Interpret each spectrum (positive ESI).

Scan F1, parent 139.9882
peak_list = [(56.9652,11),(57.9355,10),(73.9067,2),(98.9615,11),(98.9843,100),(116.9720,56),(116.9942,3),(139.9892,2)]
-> Reads as inorganic or metal-containing ion. (p = 0.80). tR 501 s.

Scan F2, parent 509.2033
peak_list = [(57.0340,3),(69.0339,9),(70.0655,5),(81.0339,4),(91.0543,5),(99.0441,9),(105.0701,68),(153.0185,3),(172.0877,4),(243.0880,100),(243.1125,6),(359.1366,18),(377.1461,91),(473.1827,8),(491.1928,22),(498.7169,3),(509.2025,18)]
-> Neutral losses: H2O to 491.1928. Formula candidates: C26H29N4O7+ (score 0.25, explains 94%). tR 471 s.

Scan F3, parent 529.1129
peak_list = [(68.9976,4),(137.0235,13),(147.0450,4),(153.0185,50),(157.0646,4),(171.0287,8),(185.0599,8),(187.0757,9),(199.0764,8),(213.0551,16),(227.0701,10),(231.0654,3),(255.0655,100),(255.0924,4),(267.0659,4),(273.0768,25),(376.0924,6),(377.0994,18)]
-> Ion formula probably C29H21O10+. This ion alone may not settle the call. (p = 0.83). tR 477 s.
Assigned peaks: 273.0768 = C15H13O5+; 267.0659 = C16H11O4+; 255.0655 = C15H11O4+; 227.0701 = C14H11O3+; 213.0551 = C13H9O3+; 199.0764 = C13H11O2+; 187.0757 = C12H11O2+; 185.0599 = C12H9O2+; 171.0287 = C7H7O5+; 153.0185 = C7H5O4+; 137.0235 = C7H5O3+; 68.9976 = C3HO2+

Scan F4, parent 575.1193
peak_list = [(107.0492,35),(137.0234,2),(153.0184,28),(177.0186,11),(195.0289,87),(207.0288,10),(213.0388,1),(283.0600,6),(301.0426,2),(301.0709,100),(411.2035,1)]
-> Ion formula probably C30H23O12+. (p = 0.76). tR 516 s.
Assigned peaks: 301.0709 = C16H13O6+; 283.0600 = C16H11O5+; 207.0288 = C10H7O5+; 195.0289 = C9H7O5+; 177.0186 = C9H5O4+; 153.0184 = C7H5O4+; 107.0492 = C7H7O+

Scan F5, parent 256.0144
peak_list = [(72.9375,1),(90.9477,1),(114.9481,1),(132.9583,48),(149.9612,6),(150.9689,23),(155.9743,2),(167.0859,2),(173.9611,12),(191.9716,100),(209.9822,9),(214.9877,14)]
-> Reads as inorganic or metal-containing ion. (p = 0.80). tR 513 s.

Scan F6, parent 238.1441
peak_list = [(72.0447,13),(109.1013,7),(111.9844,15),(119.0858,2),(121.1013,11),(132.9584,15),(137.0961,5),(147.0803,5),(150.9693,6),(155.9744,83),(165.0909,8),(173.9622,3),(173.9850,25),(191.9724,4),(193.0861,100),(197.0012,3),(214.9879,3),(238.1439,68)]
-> Ion C13H20NO3+, likely [M+H]+ of C13H19NO3; structure open. tR 477 s.

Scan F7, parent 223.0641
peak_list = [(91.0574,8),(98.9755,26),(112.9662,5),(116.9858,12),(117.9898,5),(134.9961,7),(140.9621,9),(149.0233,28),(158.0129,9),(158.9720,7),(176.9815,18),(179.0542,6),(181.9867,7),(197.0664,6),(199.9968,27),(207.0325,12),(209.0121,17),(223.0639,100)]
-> Likely calcium adduct ion: CaC10H15O3+. (p = 0.56). tR 502 s.

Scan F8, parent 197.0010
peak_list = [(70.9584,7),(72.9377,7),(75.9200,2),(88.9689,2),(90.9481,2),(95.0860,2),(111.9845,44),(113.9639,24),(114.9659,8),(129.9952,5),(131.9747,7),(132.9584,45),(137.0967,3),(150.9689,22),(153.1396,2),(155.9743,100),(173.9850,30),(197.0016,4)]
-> Reads as inorganic or metal-containing ion. (p = 0.80). tR 514 s.

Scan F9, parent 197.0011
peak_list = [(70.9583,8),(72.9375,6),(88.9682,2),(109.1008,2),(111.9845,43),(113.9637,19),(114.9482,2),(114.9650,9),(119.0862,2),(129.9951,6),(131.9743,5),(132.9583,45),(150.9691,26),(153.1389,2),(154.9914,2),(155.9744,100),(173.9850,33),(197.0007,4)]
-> Reads as inorganic or metal-containing ion. (p = 0.80). tR 478 s.

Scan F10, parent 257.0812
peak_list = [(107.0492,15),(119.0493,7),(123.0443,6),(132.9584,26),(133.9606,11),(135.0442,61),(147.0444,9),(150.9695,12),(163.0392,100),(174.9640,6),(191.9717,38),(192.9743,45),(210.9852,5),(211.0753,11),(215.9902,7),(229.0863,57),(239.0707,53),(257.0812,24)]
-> Ion C15H13O4+, likely [M+H]+ of C15H12O4; structure open. (p = 0.85). tR 487 s.
Assigned peaks: 257.0812 = C15H13O4+ (precursor); 239.0707 = C15H11O3+ (loss of H2O); 229.0863 = C14H13O3+ (loss of CO); 211.0753 = C14H11O2+ (loss of CH2O2); 163.0392 = C9H7O3+ (loss of C6H6O); 147.0444 = C9H7O2+ (loss of C6H6O2); 135.0442 = C8H7O2+ (loss of C7H6O2); 123.0443 = C7H7O2+ (loss of C8H6O2); 119.0493 = C8H7O+ (loss of C7H6O3); 107.0492 = C7H7O+ (loss of C8H6O3)
Candidates for C15H12O4 [M+H]+, with the chance of each: 5-hydroxy-3-(4-hydroxyphenyl)-2,3-dihydrochromen-4-one, O=C1c2c(O)cccc2OCC1c1ccc(O)cc1 (7%); 2-Dehydro-O-desmethylangolensin, C=C(C(=O)c1ccc(O)cc1O)c1ccc(O)cc1 (5%); not listed (88%)

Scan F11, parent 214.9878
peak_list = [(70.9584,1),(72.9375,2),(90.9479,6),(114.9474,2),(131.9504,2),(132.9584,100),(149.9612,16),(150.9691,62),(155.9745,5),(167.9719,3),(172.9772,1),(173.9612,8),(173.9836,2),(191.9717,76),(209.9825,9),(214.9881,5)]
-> Reads as inorganic or metal-containing ion. (p = 0.80). tR 505 s.

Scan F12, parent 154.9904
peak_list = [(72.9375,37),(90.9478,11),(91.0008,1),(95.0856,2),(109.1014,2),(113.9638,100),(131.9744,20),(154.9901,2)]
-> Reads as inorganic or metal-containing ion. (p = 0.80). tR 509 s.

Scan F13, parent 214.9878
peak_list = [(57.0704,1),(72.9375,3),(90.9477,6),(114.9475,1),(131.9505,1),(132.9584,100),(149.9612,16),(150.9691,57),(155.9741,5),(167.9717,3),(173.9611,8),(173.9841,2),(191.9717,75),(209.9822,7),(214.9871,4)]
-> Reads as inorganic or metal-containing ion. (p = 0.80). tR 479 s.

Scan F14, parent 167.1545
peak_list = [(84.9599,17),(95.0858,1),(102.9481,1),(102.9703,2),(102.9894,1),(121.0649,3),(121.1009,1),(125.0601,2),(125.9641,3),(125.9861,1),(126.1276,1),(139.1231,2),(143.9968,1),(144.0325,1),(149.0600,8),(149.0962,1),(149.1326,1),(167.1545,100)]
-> Ion formula probably C10H19N2+. This spectrum alone may not be enough to confirm it. tR 471 s.

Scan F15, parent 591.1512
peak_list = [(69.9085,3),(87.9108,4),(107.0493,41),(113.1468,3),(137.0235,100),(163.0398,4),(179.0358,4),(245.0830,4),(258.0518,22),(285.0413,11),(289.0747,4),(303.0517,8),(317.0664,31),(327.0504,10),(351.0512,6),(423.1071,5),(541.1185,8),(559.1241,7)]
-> Ion formula probably C31H27O12+. (p = 0.64). tR 486 s.
Assigned peaks: 559.1241 = C30H23O11+ (loss of CH4O); 423.1071 = C23H19O8+ (loss of C8H8O4); 351.0512 = C19H11O7+; 327.0504 = C17H11O7+; 317.0664 = C16H13O7+; 258.0518 = C14H10O5+•; 163.0398 = C9H7O3+; 137.0235 = C7H5O3+; 107.0493 = C7H7O+

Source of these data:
Sample origin: Eubacterium hallii
Instrument: Q Exactive
Medium: PBS 1x enriched with chemical compounds
Time: 72 h
Method: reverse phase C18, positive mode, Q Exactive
Extract: methanol-water 1:1
Setting: anaerobic
Material: bacterial culture
Study: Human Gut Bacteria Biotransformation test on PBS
